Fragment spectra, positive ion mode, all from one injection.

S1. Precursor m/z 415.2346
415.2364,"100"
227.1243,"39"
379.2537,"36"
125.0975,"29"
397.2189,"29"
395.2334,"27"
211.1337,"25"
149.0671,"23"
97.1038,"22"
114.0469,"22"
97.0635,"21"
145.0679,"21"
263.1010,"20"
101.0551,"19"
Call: Ion formula probably C21H35O8+. A better scan would help confirm this. Some main peaks are unassigned, so the spectrum may be mixed. Elutes at 4.3 min.

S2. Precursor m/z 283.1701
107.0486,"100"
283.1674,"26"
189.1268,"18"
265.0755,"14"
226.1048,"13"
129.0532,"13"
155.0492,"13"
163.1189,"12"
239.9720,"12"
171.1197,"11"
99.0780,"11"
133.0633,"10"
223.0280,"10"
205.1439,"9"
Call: Ion formula probably C19H23O2+. Elutes at 4.4 min.
Peak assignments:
  283.1674 C19H23O2+ (precursor)
  189.1268 C13H17O+ (loss of C6H6O)
  155.0492 C11H7O+
  133.0633 C9H9O+
  107.0486 C7H7O+

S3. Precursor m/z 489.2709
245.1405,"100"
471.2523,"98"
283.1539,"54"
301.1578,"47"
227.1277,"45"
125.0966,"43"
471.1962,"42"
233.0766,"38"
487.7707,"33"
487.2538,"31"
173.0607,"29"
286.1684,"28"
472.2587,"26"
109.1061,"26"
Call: The ion at 245.1405 would be the monomer if this is a proton-bound dimer. No confident formula. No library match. Elutes at 4.4 min.

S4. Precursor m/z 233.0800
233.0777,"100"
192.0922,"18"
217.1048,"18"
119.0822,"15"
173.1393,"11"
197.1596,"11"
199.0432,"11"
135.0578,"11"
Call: Ion formula probably C11H14NaO4+. A better scan would help confirm this. Elutes at 4.4 min.

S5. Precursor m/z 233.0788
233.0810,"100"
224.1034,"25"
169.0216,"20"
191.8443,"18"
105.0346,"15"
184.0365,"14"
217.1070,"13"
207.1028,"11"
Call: Ion formula probably C11H14NaO4+. A better scan would help confirm this. Elutes at 4.4 min.

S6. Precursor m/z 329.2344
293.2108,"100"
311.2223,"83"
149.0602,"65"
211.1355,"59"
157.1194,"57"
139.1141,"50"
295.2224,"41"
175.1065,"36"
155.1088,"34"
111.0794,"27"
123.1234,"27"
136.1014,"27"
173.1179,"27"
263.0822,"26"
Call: Ion formula probably C18H33O5+. A better scan would help confirm this. Some main peaks are unassigned, so the spectrum may be mixed. Elutes at 4.5 min.

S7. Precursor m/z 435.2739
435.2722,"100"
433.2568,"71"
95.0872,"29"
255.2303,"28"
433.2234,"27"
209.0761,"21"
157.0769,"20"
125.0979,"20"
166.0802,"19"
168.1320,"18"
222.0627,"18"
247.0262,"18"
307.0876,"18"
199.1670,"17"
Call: Low-mass fragments fit 125.0979 C8H13O+, 95.0872 C7H11+. No confident formula. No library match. Elutes at 4.5 min.

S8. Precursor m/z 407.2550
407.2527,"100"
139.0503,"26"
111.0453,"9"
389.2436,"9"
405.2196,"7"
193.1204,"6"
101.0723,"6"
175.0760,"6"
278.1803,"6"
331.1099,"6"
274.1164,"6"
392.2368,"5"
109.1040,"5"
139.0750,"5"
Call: Neutral losses: H2O to 389.2436. Low-mass fragments fit 101.0723 C4H9N2O+. No confident formula. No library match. Elutes at 4.5 min.

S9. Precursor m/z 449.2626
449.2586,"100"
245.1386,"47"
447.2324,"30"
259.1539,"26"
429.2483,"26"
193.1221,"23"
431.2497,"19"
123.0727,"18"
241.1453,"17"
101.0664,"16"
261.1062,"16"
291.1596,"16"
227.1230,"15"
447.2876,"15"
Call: Neutral losses: H2O to 431.2497. No confident formula. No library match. Elutes at 4.5 min.

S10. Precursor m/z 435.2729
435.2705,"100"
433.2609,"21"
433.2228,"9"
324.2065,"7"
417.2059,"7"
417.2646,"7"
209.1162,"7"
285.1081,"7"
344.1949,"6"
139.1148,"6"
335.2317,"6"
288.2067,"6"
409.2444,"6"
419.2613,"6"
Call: Neutral losses: H2O to 417.2646. No confident formula. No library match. Elutes at 4.6 min.

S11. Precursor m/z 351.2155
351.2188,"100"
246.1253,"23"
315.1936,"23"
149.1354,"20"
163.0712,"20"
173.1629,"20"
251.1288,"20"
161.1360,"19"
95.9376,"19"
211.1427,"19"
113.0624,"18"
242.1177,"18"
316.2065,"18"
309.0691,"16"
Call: Ion formula probably C20H31O5+. Some main peaks are unassigned, so the spectrum may be mixed. Elutes at 4.6 min.

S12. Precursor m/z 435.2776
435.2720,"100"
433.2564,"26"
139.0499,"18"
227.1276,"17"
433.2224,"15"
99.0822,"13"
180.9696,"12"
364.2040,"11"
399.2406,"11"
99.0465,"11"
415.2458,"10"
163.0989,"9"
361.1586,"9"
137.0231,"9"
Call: Low-mass fragments fit 99.0822 C6H11O+. No confident formula. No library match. Elutes at 4.7 min.

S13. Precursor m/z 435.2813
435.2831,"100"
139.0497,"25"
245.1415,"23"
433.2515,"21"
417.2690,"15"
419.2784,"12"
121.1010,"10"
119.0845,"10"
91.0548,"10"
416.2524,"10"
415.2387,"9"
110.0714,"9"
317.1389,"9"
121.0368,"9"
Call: Neutral losses: H2O to 417.2690. No confident formula. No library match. Elutes at 4.7 min.

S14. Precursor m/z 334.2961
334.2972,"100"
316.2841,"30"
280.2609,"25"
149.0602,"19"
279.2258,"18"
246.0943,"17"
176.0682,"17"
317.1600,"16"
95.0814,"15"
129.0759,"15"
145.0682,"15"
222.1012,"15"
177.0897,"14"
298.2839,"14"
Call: Ion formula probably C18H40NO4+. Another ion of the same compound would help confirm this. Elutes at 4.8 min.

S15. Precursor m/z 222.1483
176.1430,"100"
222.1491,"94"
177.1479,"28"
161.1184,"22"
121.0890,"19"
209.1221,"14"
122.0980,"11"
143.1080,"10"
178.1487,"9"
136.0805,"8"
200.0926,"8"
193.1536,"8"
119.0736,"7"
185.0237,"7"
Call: Ion formula probably C13H20NO2+. Elutes at 4.8 min.
Peak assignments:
  222.1491 C13H20NO2+ (precursor)
  176.1430 C12H18N+ (loss of CH2O2)
  143.1080 C8H15O2+ (loss of C5H5N)
  122.0980 C8H12N+

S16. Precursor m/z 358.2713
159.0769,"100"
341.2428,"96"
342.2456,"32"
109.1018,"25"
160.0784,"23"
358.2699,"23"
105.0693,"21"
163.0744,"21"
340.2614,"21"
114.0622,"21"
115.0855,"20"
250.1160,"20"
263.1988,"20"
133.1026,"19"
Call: Ion C18H36N3O4+, likely [M+H]+ of C18H35N3O4; structure open. Elutes at 4.9 min.
Peak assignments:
  358.2699 C18H36N3O4+ (precursor)
  341.2428 C18H33N2O4+ (loss of NH3)
  340.2614 C18H34N3O3+ (loss of H2O)
  163.0744 C10H11O2+
  159.0769 C6H11N2O3+
  133.1026 C10H13+
  115.0855 C5H11N2O+
  109.1018 C8H13+
  105.0693 C8H9+
Ranked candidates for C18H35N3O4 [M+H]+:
  0.20 Citrulline-C12:0, CCCCCCCCCCCC(=O)NC(CCCNC(N)=O)C(=O)O (in silico)
  0.80 something else

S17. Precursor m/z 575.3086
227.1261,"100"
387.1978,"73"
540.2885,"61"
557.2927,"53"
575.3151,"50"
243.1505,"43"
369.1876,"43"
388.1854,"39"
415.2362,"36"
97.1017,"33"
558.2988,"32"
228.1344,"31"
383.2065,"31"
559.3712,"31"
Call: Low-mass fragments fit 97.1017 C7H13+. No confident formula. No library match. Elutes at 4.9 min.

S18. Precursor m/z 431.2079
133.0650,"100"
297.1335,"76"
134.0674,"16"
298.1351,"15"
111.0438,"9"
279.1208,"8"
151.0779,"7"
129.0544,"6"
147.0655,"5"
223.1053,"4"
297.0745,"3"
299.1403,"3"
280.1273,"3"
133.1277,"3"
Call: Ion formula probably C24H31O7+. Elutes at 4.9 min.
Peak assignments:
  297.1335 C15H21O6+
  279.1208 C15H19O5+
  147.0655 C6H11O4+
  133.0650 C9H9O+
  129.0544 C6H9O3+
  111.0438 C6H7O2+

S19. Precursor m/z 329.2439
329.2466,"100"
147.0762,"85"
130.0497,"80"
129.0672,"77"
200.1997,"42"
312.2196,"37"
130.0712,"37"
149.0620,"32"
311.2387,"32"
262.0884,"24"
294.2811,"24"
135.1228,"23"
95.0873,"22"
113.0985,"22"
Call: Likely 5-amino-2-(dodecanoylamino)-5-oxopentanoic acid, CCCCCCCCCCCC(=O)NC(CCC(N)=O)C(=O)O or a close isomer (C17H32N2O4, [M+H]+). Elutes at 5.0 min.

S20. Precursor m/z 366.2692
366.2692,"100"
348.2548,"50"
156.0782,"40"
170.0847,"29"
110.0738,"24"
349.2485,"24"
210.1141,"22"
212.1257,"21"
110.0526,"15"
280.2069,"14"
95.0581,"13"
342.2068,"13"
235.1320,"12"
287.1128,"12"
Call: No confident formula. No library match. Elutes at 5.0 min.

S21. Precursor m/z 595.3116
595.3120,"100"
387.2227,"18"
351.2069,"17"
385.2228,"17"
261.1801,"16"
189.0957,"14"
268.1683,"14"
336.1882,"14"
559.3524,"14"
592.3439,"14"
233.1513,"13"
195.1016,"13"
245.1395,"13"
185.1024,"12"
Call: Ion formula probably C29H48NaO11+. Another ion of the same compound would help confirm this. Elutes at 5.0 min.
Peak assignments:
  595.3120 C29H48NaO11+ (precursor)
  387.2227 C16H35O10+
  261.1801 C15H26NaO2+
  245.1395 C12H21O5+

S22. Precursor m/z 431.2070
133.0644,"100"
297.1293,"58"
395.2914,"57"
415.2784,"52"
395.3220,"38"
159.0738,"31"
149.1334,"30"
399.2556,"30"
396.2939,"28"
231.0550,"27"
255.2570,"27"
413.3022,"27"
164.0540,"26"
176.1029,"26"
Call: Ion formula probably C24H31O7+. A better scan would help confirm this. Some main peaks are unassigned, so the spectrum may be mixed. Elutes at 5.1 min.

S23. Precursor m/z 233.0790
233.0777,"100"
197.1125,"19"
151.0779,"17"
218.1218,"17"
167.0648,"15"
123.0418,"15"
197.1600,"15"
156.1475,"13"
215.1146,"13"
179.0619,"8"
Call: Ion formula probably C11H14NaO4+. Elutes at 5.1 min.

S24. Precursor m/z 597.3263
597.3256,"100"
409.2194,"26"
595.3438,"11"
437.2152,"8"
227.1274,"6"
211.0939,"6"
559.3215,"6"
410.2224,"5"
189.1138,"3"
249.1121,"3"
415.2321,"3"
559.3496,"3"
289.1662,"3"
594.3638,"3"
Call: Ion formula probably C29H50NaO11+. Elutes at 5.1 min.
Peak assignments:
  597.3256 C29H50NaO11+ (precursor)
  437.2152 C21H34NaO8+
  289.1662 C14H25O6+
  211.0939 C9H16NaO4+
  189.1138 C9H17O4+

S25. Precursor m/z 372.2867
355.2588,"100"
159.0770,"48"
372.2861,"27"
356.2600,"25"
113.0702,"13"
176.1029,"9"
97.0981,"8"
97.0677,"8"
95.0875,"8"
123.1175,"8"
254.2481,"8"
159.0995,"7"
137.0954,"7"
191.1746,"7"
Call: Ion formula probably C19H38N3O4+. Class: Carboxylic acids and derivatives. Elutes at 5.1 min.
Peak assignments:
  372.2861 C19H38N3O4+ (precursor)
  355.2588 C19H35N2O4+ (loss of NH3)
  254.2481 C16H32NO+
  191.1746 C9H23N2O2+
  176.1029 C6H14N3O3+
  159.0770 C6H11N2O3+
  137.0954 C9H13O+
  123.1175 C9H15+
  113.0702 C5H9N2O+
Ranked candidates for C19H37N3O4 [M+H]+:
  0.04 Citrulline-C13:0, CCCCCCCCCCCCC(=O)NC(CCCNC(N)=O)C(=O)O (in silico)
  0.96 something else

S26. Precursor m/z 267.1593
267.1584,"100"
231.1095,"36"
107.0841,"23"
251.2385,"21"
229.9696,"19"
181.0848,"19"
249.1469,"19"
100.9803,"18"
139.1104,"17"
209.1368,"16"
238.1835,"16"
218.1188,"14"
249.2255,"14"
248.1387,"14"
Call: Ion formula probably C15H23O4+. A better scan would help confirm this. Elutes at 5.2 min.

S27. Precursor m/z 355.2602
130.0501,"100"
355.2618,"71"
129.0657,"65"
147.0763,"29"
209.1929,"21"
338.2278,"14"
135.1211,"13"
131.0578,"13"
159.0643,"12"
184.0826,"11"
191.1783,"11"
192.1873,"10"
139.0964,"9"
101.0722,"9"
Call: Likely the lipid FA 14:1 amide of glutamine (C19H34N2O4, [M+H]+). Elutes at 5.3 min.
Peak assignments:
  355.2618 C19H35N2O4+ (precursor)
  191.1783 C14H23+
  159.0643 C7H11O4+
  147.0763 C5H11N2O3+
  130.0501 C5H8NO3+
  129.0657 C5H9N2O2+
  101.0722 C4H9N2O+

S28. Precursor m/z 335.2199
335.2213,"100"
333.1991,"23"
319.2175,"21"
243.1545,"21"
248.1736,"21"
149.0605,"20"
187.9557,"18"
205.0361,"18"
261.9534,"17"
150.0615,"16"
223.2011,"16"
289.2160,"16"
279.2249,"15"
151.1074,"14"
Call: Ion formula probably C18H32NaO4+. Another ion of the same compound would help confirm this. Some main peaks are unassigned, so the spectrum may be mixed. Elutes at 5.3 min.

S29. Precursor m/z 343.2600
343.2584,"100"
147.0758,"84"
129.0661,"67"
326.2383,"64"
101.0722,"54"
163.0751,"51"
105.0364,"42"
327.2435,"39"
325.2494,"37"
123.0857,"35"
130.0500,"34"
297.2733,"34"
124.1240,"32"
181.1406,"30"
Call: Neutral losses: H2O to 325.2494. Low-mass fragments fit 101.0722 C4H9N2O+. No confident formula. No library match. Elutes at 5.3 min.

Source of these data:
Source: Homo sapiens
MS platform: maXis
Study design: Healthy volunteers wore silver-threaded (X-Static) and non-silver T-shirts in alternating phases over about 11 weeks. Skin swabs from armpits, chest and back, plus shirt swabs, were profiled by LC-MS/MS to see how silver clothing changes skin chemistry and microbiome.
This injection: clinical group: healthy; method: reverse phase C18, positive ESI, Maxis Impact II; time: Week 11; material: skin swab, armpit
Data set: Lululemon clothes study
